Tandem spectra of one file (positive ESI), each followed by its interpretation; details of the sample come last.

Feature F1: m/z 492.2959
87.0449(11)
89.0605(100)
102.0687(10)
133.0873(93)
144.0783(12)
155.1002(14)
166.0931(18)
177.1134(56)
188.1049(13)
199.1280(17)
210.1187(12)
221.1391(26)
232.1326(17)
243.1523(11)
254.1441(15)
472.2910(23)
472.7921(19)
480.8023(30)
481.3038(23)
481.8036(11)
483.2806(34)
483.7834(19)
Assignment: Losses from the precursor: HF to 472.2910. By mass alone: 89.0605 C4H9O2+, 87.0449 C4H7O2+. Possible markers: 89.0605 (polyethylene glycol unit). It comes off at 3.4 min.

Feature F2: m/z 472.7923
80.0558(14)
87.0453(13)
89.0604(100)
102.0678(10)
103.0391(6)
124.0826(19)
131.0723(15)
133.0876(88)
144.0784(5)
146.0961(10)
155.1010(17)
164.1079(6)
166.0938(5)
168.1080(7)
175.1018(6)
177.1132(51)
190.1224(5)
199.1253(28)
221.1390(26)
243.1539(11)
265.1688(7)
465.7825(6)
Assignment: By mass alone: 103.0391 C4H7O3+, 89.0604 C4H9O2+, 87.0453 C4H7O2+. Possible markers: 89.0604 (polyethylene glycol unit). It comes off at 3.4 min.

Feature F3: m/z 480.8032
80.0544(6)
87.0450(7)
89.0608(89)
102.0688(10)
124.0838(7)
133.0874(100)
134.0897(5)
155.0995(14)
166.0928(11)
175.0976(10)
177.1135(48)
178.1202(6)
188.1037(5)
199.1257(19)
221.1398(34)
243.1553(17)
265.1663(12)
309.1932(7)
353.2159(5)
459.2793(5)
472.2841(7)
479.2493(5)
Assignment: By mass alone: 89.0608 C4H9O2+, 87.0450 C4H7O2+. Possible markers: 89.0608 (polyethylene glycol unit). It comes off at 3.4 min.

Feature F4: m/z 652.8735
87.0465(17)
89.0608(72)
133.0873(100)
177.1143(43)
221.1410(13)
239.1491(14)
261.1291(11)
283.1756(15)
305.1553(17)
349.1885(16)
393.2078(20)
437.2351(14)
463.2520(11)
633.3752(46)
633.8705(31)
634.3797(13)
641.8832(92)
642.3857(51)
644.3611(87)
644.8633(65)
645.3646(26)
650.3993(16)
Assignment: By mass alone: 89.0608 C4H9O2+. Possible markers: 89.0608 (polyethylene glycol unit). It comes off at 3.4 min.

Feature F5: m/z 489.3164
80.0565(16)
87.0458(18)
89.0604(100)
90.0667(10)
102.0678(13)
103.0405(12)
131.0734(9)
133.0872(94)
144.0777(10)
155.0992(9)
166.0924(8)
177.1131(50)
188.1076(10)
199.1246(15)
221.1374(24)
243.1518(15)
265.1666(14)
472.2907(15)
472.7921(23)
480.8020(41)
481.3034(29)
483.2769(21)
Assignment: Losses from the precursor: NH3 to 472.2907. By mass alone: 89.0604 C4H9O2+, 87.0458 C4H7O2+. Possible markers: 89.0604 (polyethylene glycol unit). Candidate ion formulas, none certain: C24H45N2O8+ (score 0.20, explains 69%). It comes off at 3.4 min.

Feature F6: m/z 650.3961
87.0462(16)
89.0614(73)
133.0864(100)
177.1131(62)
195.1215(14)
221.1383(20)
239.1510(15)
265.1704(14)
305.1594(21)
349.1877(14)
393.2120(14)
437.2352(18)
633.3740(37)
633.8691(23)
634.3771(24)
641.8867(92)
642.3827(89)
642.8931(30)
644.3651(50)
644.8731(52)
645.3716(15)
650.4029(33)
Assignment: Tentative composition C28H60NO15+. A better scan would help confirm this. It comes off at 3.4 min.

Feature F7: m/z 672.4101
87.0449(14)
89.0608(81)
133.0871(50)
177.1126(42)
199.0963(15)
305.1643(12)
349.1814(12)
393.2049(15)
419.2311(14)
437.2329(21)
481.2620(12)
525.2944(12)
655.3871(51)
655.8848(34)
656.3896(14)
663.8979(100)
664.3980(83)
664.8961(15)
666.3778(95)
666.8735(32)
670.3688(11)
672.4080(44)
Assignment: Losses from the precursor: NH3 to 655.3871. By mass alone: 89.0608 C4H9O2+, 87.0449 C4H7O2+. Possible markers: 89.0608 (polyethylene glycol unit). It comes off at 3.4 min.

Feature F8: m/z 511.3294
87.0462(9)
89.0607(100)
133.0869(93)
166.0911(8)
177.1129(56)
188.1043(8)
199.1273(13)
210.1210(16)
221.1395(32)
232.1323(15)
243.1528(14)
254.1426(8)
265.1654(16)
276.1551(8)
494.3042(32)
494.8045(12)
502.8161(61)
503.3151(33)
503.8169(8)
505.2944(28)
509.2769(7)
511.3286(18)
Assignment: Tentative composition C28H47O8+. A better scan would help confirm this. It comes off at 3.4 min.
Peaks: 511.3286 C28H47O8+ precursor | 265.1654 C12H25O6+

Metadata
Species: Homo sapiens
Acquired on: maXis
Preparation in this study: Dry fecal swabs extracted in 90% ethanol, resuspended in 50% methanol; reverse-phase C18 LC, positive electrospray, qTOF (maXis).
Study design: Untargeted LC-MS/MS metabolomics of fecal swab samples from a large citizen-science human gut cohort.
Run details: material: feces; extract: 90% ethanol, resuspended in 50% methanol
Study: AmericanGut3K dataset
Accession: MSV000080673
